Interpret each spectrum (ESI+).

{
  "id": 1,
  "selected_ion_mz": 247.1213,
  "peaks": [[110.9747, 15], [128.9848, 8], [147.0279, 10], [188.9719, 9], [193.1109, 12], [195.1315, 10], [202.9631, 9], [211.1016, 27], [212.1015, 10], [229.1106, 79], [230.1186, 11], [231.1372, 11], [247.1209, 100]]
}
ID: Precursor loses H2O to 229.1106. Candidate ion formulas, none certain: C9H19N4O2S+ 0.18. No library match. RT 6.1 min.

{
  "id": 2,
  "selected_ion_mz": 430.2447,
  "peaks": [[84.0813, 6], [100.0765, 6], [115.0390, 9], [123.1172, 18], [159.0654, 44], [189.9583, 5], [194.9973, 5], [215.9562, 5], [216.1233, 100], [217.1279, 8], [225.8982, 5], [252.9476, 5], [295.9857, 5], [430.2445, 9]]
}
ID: Best ion formula, uncertain: C21H36NO8+. A better scan would help confirm this. (p = 0.65). RT 3.4 min.
Peaks: 84.0813: C5H10N+ | 100.0765: C5H10NO+ | 115.0390: C5H7O3+ | 123.1172: C9H15+ | 159.0654: C7H11O4+ | 216.1233: C10H18NO4+ | 430.2445: C21H36NO8+ (precursor)

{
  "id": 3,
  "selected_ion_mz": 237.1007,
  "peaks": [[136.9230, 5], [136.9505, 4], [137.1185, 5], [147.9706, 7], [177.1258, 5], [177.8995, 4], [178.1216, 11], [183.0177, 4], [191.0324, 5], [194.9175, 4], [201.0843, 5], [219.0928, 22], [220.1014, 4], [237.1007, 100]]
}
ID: Best ion formula, uncertain: C15H13N2O+. A better scan would help confirm this. RT 5.1 min.

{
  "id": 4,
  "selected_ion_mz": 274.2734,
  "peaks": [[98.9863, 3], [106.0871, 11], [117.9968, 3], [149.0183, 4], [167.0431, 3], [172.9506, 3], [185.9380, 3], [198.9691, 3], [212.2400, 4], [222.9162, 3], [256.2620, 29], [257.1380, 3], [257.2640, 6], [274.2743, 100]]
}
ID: Composition C16H36NO2+; not identified further. RT 5.3 min.

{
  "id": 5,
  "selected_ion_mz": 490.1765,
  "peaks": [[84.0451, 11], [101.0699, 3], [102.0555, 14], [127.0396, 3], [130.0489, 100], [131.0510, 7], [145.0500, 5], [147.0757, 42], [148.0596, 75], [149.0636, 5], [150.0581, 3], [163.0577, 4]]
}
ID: Probably not a sample metabolite as such: magnesium adduct ion, MgC17H30N4O11+. (p = 0.56). RT 0.3 min.

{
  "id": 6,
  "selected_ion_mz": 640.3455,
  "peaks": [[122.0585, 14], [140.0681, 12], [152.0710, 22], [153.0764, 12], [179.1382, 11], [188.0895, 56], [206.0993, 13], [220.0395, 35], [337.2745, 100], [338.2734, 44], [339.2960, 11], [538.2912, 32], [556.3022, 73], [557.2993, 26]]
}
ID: Tentatively Hexosyl LPE 18:2, CCCCCC=CCC=CCCCCCCCC(=O)OC(CO)COP(=O)(O)OCCNC1OC(CO)C(O)C(O)C1O or a related isomer (C29H54NO12P, [M+H]+). A better scan would help confirm this. (p = 0.52). RT 6.1 min.
Possible structures for C29H54NO12P [M+H]+ (probability): Hexosyl LPE 18:2, CCCCCC=CCC=CCCCCCCCC(=O)OC(CO)COP(=O)(O)OCCNC1OC(CO)C(O)C(O)C1O, p=0.26 | CCCCCC=CCC=CCCCCCCCC(=O)OC(CO)COP(=O)(O)OCCNCC1(O)OCC(O)C(O)C1O, p=0.14 | CCCCCC=CCC=CCCCCCCCC(=O)OCC(O)COP(=O)(O)OCCNCC1(O)OCC(O)C(O)C1O, p=0.13 | none of these, p=0.47
Peaks: 152.0710: C8H10NO2+ | 153.0764: C5H13O5+ | 337.2745: C21H37O3+ | 538.2912: C28H45NO7P+ | 556.3022: C28H47NO8P+ loss of CH8O4

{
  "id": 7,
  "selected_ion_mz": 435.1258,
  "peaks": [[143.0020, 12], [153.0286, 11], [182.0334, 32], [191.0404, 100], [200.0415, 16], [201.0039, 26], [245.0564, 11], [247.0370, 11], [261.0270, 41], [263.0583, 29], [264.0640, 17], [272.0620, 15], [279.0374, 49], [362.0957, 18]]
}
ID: Fragments with one fitting formula: 153.0286 C6H5N2O3+. No confident formula. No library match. RT 0.5 min.

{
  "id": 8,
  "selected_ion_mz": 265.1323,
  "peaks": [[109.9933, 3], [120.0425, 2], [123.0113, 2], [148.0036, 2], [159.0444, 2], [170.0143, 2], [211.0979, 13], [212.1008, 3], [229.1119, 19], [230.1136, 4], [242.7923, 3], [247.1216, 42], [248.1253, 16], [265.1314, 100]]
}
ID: Precursor loses H2O to 247.1216, 2 H2O to 229.1119. No confident formula. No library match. RT 6.1 min.

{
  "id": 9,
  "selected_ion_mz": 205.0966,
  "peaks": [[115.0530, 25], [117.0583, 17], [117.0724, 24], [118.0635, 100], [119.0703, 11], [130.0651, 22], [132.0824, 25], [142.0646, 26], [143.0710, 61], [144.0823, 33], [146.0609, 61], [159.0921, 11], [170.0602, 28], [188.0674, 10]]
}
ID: Composition C11H13N2O2+; not identified further. A better scan would help confirm this. Some main peaks are unassigned, so the spectrum may be mixed. RT 0.9 min.

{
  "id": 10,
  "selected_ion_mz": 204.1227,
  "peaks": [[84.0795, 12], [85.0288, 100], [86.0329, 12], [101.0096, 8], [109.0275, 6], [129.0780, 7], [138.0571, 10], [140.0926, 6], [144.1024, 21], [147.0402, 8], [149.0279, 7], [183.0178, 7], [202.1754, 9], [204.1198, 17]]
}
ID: Tentatively Acetylcarnitine, CC(=O)OC(CC(=O)O)C[N+](C)(C)C (C9H18NO4, [M]+). A better scan would help confirm this. (p = 0.54). RT 0.3 min.
Possible structures for C9H18NO4 [M]+ (probability): Acetylcarnitine, CC(=O)OC(CC(=O)O)C[N+](C)(C)C, p=0.54 | none of these, p=0.46
Peaks: 85.0288: C4H5O2+ | 109.0275: C6H5O2+ loss of C3H13NO2 | 144.1024: C7H14NO2+ loss of C2H4O2

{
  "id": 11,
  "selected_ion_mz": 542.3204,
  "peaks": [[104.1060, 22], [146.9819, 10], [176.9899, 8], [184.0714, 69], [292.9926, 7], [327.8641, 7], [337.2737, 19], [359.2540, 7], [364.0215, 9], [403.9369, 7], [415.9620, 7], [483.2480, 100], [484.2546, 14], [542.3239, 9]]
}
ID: A weak lead: LPC 18:2, C26H50NO7P, [M+Na]+. (p = 0.59). RT 6.3 min.
Peaks: 104.1060: C5H14NO+ | 146.9819: C2H5NaO4P+ | 337.2737: C21H37O3+ | 359.2540: C21H36NaO3+ | 483.2480: C23H41NaO7P+ loss of C3H9N | 542.3239: C26H50NNaO7P+ (precursor)

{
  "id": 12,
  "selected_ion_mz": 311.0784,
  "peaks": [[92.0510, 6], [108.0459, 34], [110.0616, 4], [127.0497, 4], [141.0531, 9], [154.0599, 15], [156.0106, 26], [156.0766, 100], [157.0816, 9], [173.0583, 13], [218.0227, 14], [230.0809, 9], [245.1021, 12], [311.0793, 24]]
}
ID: Likely Sulfadimethoxine, COc1cc(NS(=O)(=O)c2ccc(N)cc2)nc(OC)n1 (C12H14N4O4S, [M+H]+). Class: Benzene and substituted derivatives. (p = 0.78). RT 3.8 min.
Possible structures for C12H14N4O4S [M+H]+ (probability): Sulfadimethoxine, COc1cc(NS(=O)(=O)c2ccc(N)cc2)nc(OC)n1, p=0.78 | sulphamoprine, COc1cc(OC)nc(NS(=O)(=O)c2ccc(N)cc2)n1, p=0.09 | Sulfadoxine, COc1ncnc(NS(=O)(=O)c2ccc(N)cc2)c1OC, p=0.05 | none of these, p=0.08
Peaks: 127.0497: C5H7N2O2+ | 156.0106: C6H6NO2S+ (piece *S(=O)(=O)c1ccc(N)cc1) | 156.0766: C6H10N3O2+ (piece *Nc1cc(OC)nc(OC)n1) | 173.0583: C9H7N3O+• | 218.0227: C6H8N3O4S+ (piece *S(=O)(=O)Nc1cc(OC)nc(OC)n1) | 245.1021: C12H13N4O2+ loss of H2O2S | 311.0793: C12H15N4O4S+ (precursor)

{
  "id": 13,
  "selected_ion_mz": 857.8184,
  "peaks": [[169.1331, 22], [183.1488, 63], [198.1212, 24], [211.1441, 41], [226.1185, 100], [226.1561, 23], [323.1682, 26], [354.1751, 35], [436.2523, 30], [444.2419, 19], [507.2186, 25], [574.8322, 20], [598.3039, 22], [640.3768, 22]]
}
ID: No confident formula. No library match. RT 5.2 min.

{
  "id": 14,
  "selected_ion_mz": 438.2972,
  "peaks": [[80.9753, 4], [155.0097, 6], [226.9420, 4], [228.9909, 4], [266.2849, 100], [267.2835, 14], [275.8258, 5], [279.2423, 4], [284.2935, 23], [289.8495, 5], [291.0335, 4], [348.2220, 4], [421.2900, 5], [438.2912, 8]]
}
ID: A weak lead: LPE O-16:1, C21H44NO6P, [M+H]+. A better scan would help confirm this. (p = 0.55). RT 6.6 min.
Peaks: 155.0097: C3H8O5P+ | 266.2849: C18H36N+ | 284.2935: C18H38NO+

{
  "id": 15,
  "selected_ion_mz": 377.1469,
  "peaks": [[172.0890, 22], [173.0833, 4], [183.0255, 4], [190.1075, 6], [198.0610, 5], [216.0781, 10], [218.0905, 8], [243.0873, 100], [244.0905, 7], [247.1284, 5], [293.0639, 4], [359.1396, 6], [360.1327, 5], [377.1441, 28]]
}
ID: Tentatively Riboflavin, Cc1cc2nc3c(=O)[nH]c(=O)nc-3n(CC(O)C(O)C(O)CO)c2cc1C (C17H20N4O6, [M+H]+). Class: Pteridines and derivatives. A better scan would help confirm this. (p = 0.54). RT 2.8 min.
Possible structures for C17H20N4O6 [M+H]+ (probability): Riboflavin, Cc1cc2nc3c(=O)[nH]c(=O)nc-3n(CC(O)C(O)C(O)CO)c2cc1C, p=0.54 | Cc1ccc2c(nc3c(=O)[nH]c(=O)nc-3n2CC(O)C(O)C(O)CO)c1C, p=0.07 | none of these, p=0.39
Peaks: 172.0890: C12H12O+• | 190.1075: C8H16NO4+ | 216.0781: C13H12O3+• | 243.0873: C12H11N4O2+ | 377.1441: C17H21N4O6+ (precursor)

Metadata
Sample origin: Homo sapiens
Instrument: maXis
Clinical group: healthy
Method: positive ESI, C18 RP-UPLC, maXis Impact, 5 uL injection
Extract: methanol-water (4:1)
Material: breast milk
